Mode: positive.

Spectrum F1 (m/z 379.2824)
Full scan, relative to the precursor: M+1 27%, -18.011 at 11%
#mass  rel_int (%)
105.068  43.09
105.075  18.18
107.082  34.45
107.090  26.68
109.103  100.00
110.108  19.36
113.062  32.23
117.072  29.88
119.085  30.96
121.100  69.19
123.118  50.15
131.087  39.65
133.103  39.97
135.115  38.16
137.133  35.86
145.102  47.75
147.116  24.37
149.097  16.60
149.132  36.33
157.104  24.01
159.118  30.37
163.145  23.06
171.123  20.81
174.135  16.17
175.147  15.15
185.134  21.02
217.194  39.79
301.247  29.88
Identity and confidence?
Tentative composition C23H39O4+. A better scan would help confirm this. It comes off at 81 s. Energy setting: 20.

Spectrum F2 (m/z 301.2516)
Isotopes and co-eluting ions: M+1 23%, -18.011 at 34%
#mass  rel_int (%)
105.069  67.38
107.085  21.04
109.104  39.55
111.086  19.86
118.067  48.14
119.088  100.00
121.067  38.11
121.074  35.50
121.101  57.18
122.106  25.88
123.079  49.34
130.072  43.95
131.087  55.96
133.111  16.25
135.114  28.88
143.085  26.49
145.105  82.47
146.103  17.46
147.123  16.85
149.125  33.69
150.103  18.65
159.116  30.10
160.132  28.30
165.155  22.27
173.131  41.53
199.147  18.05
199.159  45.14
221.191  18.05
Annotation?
Tentative composition C21H33O+. Much of the strong signal is not assigned to this ion. It comes off at 81 s. Energy setting: 20.

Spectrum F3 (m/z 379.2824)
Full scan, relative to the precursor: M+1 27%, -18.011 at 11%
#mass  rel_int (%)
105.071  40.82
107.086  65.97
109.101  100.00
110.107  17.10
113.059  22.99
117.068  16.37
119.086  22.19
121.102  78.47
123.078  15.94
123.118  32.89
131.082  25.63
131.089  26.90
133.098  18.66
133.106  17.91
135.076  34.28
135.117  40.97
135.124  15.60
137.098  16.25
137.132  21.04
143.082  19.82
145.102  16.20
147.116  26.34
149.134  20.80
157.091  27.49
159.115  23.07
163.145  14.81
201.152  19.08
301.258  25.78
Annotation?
Composition C23H39O4+; not identified further. It comes off at 82 s. Energy setting: 20.

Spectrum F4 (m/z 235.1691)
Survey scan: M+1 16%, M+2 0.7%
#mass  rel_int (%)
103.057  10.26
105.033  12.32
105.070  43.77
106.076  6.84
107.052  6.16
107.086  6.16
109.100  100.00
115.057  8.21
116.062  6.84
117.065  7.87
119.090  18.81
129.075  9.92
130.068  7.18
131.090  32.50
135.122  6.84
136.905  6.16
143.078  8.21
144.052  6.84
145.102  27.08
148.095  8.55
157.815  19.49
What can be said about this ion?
Composition C15H23O2+; not identified further. Much of the strong signal is not assigned to this ion. It comes off at 82 s. Energy setting: 20.

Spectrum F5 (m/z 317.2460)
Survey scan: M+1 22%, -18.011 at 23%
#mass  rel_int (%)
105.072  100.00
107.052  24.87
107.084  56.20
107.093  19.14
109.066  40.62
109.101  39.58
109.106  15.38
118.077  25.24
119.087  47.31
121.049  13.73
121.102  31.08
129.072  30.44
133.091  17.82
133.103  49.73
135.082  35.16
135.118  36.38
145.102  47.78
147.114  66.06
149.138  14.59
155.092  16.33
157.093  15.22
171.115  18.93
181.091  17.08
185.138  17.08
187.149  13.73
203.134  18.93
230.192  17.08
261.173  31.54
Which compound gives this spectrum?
Composition C21H33O2+; not identified further. A better scan would help confirm this. Much of the strong signal is not assigned to this ion. It comes off at 82 s. Energy setting: 20.

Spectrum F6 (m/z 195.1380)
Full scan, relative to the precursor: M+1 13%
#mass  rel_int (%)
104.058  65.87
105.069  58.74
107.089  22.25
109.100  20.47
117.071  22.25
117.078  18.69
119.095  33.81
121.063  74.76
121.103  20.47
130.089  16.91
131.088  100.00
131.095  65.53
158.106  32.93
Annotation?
Tentative composition C12H19O2+. Much of the strong signal is not assigned to this ion. It comes off at 82 s. Energy setting: 20.

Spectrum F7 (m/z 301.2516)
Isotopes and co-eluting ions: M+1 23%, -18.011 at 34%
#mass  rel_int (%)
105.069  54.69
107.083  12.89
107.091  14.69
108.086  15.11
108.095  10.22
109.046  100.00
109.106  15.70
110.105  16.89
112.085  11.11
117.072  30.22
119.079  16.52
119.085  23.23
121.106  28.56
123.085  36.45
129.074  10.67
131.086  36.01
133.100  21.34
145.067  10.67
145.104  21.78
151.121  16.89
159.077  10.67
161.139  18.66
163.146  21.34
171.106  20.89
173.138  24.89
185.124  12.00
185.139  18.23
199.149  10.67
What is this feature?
Tentative composition C21H33O+. May be an in-source fragment. Much of the strong signal is not assigned to this ion. It comes off at 83 s. Energy setting: 20.

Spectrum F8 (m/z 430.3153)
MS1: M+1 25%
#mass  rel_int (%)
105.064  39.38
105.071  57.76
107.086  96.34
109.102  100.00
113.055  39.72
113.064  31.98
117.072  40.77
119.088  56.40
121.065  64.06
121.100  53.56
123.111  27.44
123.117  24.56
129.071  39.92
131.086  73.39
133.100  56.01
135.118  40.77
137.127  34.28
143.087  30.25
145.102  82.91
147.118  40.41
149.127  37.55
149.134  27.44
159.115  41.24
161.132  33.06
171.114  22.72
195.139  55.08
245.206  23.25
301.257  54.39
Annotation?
Small ions: 161.132 C12H17+, 145.102 C11H13+, 131.086 C10H11+, 121.065 C8H9O+, 109.102 C8H13+, 107.086 C8H11+. It comes off at 83 s. Energy setting: 20.

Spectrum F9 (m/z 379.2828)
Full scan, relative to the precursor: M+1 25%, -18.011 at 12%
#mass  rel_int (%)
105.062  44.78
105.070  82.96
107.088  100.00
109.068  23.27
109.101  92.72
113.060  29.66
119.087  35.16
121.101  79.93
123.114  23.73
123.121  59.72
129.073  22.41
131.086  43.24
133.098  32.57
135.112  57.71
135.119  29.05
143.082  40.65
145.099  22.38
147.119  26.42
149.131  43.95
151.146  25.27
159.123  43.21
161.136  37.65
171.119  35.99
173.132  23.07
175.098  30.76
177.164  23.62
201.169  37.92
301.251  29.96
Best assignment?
Tentative composition C23H39O4+. Much of the strong signal is not assigned to this ion. It comes off at 83 s. Energy setting: 20.

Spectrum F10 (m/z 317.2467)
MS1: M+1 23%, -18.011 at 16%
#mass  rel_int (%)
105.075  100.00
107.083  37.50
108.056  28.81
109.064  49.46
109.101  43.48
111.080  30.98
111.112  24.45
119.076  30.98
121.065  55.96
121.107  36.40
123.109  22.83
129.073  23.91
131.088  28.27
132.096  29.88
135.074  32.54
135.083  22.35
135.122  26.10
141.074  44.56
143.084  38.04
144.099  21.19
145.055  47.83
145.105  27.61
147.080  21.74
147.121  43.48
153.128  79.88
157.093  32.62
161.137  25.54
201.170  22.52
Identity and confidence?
Small ions: 153.128 C10H17O+, 121.065 C8H9O+, 109.101 C8H13+. It comes off at 83 s. Energy setting: 20.

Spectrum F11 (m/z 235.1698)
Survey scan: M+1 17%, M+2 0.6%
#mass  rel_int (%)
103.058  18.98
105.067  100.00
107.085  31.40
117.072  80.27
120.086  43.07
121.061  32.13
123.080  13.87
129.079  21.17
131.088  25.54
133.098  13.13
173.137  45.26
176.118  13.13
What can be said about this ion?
Tentative composition C15H23O2+. A better scan would help confirm this. Much of the strong signal is not assigned to this ion. It comes off at 84 s. Energy setting: 20.

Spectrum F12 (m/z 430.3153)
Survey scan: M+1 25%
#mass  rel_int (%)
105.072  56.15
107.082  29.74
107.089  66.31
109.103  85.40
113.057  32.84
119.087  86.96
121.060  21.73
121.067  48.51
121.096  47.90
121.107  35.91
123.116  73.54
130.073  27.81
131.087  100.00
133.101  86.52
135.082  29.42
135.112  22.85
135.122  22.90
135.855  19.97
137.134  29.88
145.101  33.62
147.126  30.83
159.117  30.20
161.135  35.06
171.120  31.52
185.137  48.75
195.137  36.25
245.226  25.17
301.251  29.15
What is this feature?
Tentative composition C23H44NO6+. It comes off at 84 s. Energy setting: 20.

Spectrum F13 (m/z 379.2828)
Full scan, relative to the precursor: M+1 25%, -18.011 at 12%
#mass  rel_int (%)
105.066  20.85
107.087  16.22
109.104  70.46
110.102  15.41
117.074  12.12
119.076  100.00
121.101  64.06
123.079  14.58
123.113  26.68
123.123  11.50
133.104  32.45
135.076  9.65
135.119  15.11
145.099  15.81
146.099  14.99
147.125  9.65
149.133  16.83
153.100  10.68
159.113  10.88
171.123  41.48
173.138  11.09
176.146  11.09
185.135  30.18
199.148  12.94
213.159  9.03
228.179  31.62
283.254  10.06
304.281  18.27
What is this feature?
Tentative composition C23H39O4+. Much of the strong signal is not assigned to this ion. It comes off at 84 s. Energy setting: 20.

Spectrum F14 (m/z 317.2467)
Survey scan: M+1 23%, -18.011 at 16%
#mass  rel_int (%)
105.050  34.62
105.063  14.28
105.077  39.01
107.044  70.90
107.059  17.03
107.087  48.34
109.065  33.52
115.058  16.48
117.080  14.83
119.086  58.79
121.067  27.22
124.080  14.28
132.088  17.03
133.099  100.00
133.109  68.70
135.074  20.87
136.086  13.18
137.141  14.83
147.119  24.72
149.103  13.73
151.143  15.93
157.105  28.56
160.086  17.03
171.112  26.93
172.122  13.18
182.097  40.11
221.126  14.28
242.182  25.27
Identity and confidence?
Tentative composition C21H33O2+. Much of the strong signal is not assigned to this ion. It comes off at 84 s. Energy setting: 20.

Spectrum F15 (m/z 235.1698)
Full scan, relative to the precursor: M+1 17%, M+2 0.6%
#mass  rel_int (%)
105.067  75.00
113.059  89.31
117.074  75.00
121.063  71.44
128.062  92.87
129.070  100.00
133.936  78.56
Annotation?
Tentative composition C15H23O2+. A better scan would help confirm this. Much of the strong signal is not assigned to this ion. It comes off at 84 s. Energy setting: 20.

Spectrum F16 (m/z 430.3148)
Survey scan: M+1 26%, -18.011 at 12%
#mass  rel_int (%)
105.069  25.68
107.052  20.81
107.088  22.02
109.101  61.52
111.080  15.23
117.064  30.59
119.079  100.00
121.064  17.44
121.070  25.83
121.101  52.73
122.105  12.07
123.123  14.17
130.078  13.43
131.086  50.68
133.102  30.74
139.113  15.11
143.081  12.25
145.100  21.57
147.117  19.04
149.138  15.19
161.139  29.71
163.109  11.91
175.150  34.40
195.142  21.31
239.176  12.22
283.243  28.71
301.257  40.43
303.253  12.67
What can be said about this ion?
Small ions: 161.139 C6H17N4O+, 147.117 C11H15+, 139.113 C9H15O+, 131.086 C10H11+, 109.101 C8H13+. It comes off at 85 s. Energy setting: 20.

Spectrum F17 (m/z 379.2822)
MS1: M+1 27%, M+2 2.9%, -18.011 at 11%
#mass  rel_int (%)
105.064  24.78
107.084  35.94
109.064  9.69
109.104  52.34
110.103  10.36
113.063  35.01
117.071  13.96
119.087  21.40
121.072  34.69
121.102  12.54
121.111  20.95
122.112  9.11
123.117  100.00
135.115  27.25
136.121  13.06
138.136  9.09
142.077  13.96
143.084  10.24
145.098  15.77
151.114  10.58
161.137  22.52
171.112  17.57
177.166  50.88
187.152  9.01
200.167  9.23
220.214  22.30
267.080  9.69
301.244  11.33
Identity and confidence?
Tentative composition C23H39O4+. Much of the strong signal is not assigned to this ion. It comes off at 85 s. Energy setting: 20.

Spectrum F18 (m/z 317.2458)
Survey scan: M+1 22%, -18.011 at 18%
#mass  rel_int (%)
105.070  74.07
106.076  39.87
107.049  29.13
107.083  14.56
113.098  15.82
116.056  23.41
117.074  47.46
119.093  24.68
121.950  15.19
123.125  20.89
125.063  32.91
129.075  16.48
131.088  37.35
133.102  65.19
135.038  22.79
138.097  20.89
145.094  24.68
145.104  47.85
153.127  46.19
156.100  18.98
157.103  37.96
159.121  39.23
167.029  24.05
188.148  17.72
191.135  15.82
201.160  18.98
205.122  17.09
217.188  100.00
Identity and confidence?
Tentative composition C21H33O2+. Much of the strong signal is not assigned to this ion. It comes off at 85 s. Energy setting: 20.

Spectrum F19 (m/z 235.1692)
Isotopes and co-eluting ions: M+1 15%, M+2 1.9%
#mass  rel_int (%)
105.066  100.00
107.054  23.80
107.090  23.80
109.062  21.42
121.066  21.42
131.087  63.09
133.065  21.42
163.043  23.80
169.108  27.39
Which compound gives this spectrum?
Tentative composition C15H23O2+. Much of the strong signal is not assigned to this ion. It comes off at 85 s. Energy setting: 20.

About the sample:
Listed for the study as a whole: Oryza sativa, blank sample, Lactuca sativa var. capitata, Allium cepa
Mass spectrometer: Waters Xevo G2 Q-Tof
This injection: tissue: fruit storage parenchyma(fruit flesh); organism: Persea americana
Data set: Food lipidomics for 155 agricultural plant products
